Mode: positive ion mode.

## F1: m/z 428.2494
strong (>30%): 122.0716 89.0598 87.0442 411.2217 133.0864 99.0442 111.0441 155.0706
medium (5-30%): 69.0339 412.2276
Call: Likely formula C18H34O10 ([M+NH4]+, ion C18H38NO10+). Estimated probability 0.83. RT 2.4 min.
Ranked candidates for C18H34O10 [M+NH4]+: 0.15 OCCOCCOCCOC1COC2C(OCCOCCOCCO)COC12 (in silico); 0.85 other
Peak formulas, by exact mass: m/z 69.0339 C4H5O+; m/z 87.0442 C4H7O2+; m/z 89.0598 C4H9O2+; m/z 99.0442 C5H7O2+; m/z 111.0441 C6H7O2+; m/z 133.0864 C6H13O3+; m/z 155.0706 C8H11O3+; m/z 411.2217 C18H35O10+ (NH3 lost)

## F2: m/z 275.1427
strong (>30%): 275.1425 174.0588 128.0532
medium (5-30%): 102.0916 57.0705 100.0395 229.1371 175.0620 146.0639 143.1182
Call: Tentative composition C12H23N2O3S+. Estimated probability 0.61. RT 2.5 min.
Peak formulas, by exact mass: m/z 57.0705 C4H9+; m/z 100.0395 C4H6NO2+; m/z 102.0916 C5H12NO+; m/z 128.0532 C6H10NS+; m/z 143.1182 C7H15N2O+; m/z 146.0639 C6H12NOS+; m/z 174.0588 C7H12NO2S+; m/z 229.1371 C11H21N2OS+ (CH2O2 lost); m/z 275.1425 C12H23N2O3S+ (precursor)

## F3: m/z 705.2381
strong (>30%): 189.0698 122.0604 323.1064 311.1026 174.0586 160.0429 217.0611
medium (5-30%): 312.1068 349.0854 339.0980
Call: Tentatively CC1(C)SC(CNC(=O)C(NC(=O)C(NC(=O)C(N)c2ccc(O)cc2)C2NC(C(=O)O)C(C)(C)S2)c2ccc(O)cc2)NC1C(=O)O or a related isomer (C31H40N6O9S2, [M+H]+). Likely class: Carboxylic acids and derivatives. Estimated probability 0.51. RT 2.6 min.
Ranked candidates for C31H40N6O9S2 [M+H]+: 0.38 CC1(C)SC(CNC(=O)C(NC(=O)C(NC(=O)C(N)c2ccc(O)cc2)C2NC(C(=O)O)C(C)(C)S2)c2ccc(O)cc2)NC1C(=O)O; 0.62 other
Peak formulas, by exact mass: m/z 122.0604 C7H8NO+; m/z 160.0429 C6H10NO2S+; m/z 174.0586 C7H12NO2S+

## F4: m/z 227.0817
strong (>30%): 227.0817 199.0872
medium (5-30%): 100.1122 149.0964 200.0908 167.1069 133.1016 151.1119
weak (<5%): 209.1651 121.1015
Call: Tentative composition C13H11N2O2+. Estimated probability 0.61. RT 2.6 min.
Peak formulas, by exact mass: m/z 199.0872 C12H11N2O+ (CO lost); m/z 227.0817 C13H11N2O2+ (precursor)

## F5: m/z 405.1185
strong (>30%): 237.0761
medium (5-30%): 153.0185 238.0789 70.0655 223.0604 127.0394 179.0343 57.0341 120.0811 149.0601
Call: Small ions: 127.0394 C6H7O3+, 120.0811 C8H10N+, 70.0655 C4H8N+, 57.0341 C3H5O+. RT 2.7 min.

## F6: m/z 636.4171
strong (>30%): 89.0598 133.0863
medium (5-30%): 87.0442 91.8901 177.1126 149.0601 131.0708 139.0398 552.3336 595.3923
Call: Likely formula C28H58O14 ([M+NH4]+, ion C28H62NO14+). Likely class: Organooxygen compounds. Estimated probability 0.89. RT 2.8 min.
Ranked candidates for C28H58O14 [M+NH4]+: 0.19 CCOCCOCCOCCOCCOCCOCCOCCOCCOCCOCCOCCOCCOCCO; 0.13 OCCOCCOCCOCCOCCOCCOCCCCOCCOCCOCCOCCOCCOCCO (in silico); 0.68 other
Peak formulas, by exact mass: m/z 87.0442 C4H7O2+; m/z 89.0598 C4H9O2+; m/z 131.0708 C6H11O3+; m/z 133.0863 C6H13O3+; m/z 139.0398 C7H7O3+; m/z 149.0601 C9H9O2+; m/z 177.1126 C8H17O4+

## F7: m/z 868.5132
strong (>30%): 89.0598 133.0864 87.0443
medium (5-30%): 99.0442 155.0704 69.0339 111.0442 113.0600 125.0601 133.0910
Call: Small ions: 155.0704 C8H11O3+, 133.0864 C6H13O3+, 125.0601 C7H9O2+, 113.0600 C6H9O2+, 111.0442 C6H7O2+, 99.0442 C5H7O2+, 89.0598 C4H9O2+, 87.0443 C4H7O2+, 69.0339 C4H5O+. RT 3.0 min.

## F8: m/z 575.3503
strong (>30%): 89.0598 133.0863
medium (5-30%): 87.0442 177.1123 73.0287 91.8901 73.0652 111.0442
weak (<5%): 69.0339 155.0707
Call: Small ions: 133.0863 C6H13O3+, 111.0442 C6H7O2+, 89.0598 C4H9O2+, 87.0442 C4H7O2+, 73.0652 C4H9O+, 73.0287 C3H5O2+. RT 3.2 min.

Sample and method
Organism: Homo sapiens
MS platform: Q Exactive
Preparation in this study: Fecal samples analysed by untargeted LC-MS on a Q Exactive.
Material: feces
Clinical group: inflammatory bowel disease
Dataset: IBD Stool Samples Metabolomics
MassIVE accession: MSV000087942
